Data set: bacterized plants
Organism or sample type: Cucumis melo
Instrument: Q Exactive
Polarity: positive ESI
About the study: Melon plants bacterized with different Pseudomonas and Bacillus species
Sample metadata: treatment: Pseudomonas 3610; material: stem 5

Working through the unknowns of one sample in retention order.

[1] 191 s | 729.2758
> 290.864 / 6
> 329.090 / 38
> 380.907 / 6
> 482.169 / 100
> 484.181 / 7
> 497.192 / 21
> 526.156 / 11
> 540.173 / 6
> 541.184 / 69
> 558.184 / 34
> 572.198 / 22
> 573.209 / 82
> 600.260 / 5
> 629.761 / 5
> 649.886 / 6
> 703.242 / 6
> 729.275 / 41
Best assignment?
C36H42N4NaO11+; most likely C36H42N4O11 as [M+Na]+. No structure assigned. This ion alone may not settle the call.
Assigned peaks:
729.275 C36H42N4NaO11+ (precursor)
600.260 C35H38NO8+ (CH4N3NaO3 lost)
558.184 C28H29N3NaO8+ (C8H13NO3 lost)
540.173 C28H27N3NaO7+ (C8H15NO4 lost)
526.156 C24H27N2NaO10+•
482.169 C26H25N3NaO5+

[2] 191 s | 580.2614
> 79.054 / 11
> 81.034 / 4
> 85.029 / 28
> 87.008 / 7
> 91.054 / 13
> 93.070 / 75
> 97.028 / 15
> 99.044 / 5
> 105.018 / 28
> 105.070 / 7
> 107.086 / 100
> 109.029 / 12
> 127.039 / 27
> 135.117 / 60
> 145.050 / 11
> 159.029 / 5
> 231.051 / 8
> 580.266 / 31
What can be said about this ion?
C25H42NO14+; most likely C25H38O14 as [M+NH4]+. No structure assigned.
Assigned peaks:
580.266 C25H42NO14+ (precursor)
231.051 C9H11O7+
159.029 C6H7O5+
145.050 C6H9O4+
135.117 C10H15+
127.039 C6H7O3+
109.029 C6H5O2+
107.086 C8H11+
105.070 C8H9+
105.018 C3H5O4+
99.044 C5H7O2+
97.028 C5H5O2+
93.070 C7H9+
91.054 C7H7+
87.008 C3H3O3+
85.029 C4H5O2+
81.034 C5H5O+
79.054 C6H7+

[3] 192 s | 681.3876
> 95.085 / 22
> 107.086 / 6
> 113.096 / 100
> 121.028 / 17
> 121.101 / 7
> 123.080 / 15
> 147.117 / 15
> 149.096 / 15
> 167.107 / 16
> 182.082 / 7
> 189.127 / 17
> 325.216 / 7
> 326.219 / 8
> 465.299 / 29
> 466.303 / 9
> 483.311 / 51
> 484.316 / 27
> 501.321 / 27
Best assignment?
Tentatively CC(C)(O)CCC(=O)C(C)(O)C1C(O)CC2(C)C3CC=C4C(CC(OC5OC(CO)C(O)C(O)C5O)C(=O)C4(C)C)C3(C)C(=O)CC12C or a related isomer (C36H56O12, [M+H]+).
Assigned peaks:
501.321 C30H45O6+ (C6H12O6 lost)
483.311 C30H43O5+ (C6H14O7 lost)
325.216 C22H29O2+
189.127 C13H17O+
167.107 C10H15O2+
149.096 C10H13O+
147.117 C11H15+
123.080 C8H11O+
121.101 C9H13+
121.028 C7H5O2+
113.096 C7H13O+
107.086 C8H11+
95.085 C7H11+

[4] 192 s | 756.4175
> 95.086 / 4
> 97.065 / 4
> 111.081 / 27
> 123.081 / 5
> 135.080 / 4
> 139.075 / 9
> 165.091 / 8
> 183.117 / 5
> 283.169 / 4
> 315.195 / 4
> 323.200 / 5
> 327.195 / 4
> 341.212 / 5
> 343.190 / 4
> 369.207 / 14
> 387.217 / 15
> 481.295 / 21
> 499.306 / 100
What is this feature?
C38H62NO14+; most likely C38H58O14 as [M+NH4]+. No structure assigned.
Assigned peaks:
499.306 C30H43O6+
387.217 C23H31O5+
369.207 C23H29O4+
341.212 C22H29O3+
323.200 C22H27O2+
315.195 C20H27O3+
283.169 C19H23O2+
183.117 C14H15+
165.091 C10H13O2+
139.075 C8H11O2+
135.080 C9H11O+
123.081 C8H11O+
111.081 C7H11O+
Candidates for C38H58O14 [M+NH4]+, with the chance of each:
CC(=O)OC(C)(C)C=CC(=O)C(C)(O)C1C(O)CC2(C)C3C(O)C=C4C(CC(OC5OC(CO)C(O)C(O)C5O)C(O)C4(C)C)C3(C)C(=O)CC12C (in silico), p=0.10
something else, p=0.90

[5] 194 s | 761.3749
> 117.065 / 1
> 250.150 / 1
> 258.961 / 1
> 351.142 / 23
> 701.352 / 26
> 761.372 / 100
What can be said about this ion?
Ion formula probably C38H58NaO14+. This scan alone may not settle the call.
Assigned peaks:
761.372 C38H58NaO14+ (precursor)
701.352 C36H54NaO12+ (C2H4O2 lost)
351.142 C16H24NaO7+

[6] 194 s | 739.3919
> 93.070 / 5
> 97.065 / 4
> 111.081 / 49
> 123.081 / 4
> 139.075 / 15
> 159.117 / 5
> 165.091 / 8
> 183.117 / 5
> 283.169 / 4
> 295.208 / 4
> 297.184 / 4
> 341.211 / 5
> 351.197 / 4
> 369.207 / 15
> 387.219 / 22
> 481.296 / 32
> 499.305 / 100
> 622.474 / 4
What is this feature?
C38H59O14+; most likely C38H58O14 as [M+H]+. No structure assigned.
Assigned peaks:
499.305 C30H43O6+
481.296 C30H41O5+
369.207 C23H29O4+
351.197 C23H27O3+
341.211 C22H29O3+
283.169 C19H23O2+
183.117 C14H15+
165.091 C10H13O2+
159.117 C12H15+
139.075 C8H11O2+
123.081 C8H11O+
111.081 C7H11O+
97.065 C6H9O+
93.070 C7H9+
Candidates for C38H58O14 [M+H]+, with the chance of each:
CC(=O)OC(C)(C)C=CC(=O)C(C)(O)C1C(O)CC2(C)C3C(O)C=C4C(CC(OC5OC(CO)C(O)C(O)C5O)C(O)C4(C)C)C3(C)C(=O)CC12C (in silico), p=0.15
something else, p=0.85

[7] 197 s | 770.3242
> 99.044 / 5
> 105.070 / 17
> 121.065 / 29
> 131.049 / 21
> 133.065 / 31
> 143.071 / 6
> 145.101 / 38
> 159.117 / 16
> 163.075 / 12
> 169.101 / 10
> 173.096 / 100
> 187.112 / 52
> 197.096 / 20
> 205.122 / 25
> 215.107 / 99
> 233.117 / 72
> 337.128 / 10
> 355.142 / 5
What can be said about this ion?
Low-mass fragments fit 169.101 C13H13+, 159.117 C12H15+, 145.101 C11H13+, 143.071 C7H11O3+, 121.065 C8H9O+, 105.070 C8H9+, 99.044 C5H7O2+.

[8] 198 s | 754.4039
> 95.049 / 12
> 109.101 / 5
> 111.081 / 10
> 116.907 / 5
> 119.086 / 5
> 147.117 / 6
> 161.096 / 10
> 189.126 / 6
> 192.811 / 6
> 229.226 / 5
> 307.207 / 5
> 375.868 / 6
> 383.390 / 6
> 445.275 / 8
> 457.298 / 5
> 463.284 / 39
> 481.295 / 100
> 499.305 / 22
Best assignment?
C38H60NO14+; most likely C38H56O14 as [M+NH4]+. No structure assigned. This scan alone may not settle the call.
Assigned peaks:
499.305 C30H43O6+
481.295 C30H41O5+
161.096 C11H13O+
147.117 C11H15+
119.086 C9H11+
111.081 C7H11O+
109.101 C8H13+
95.049 C6H7O+
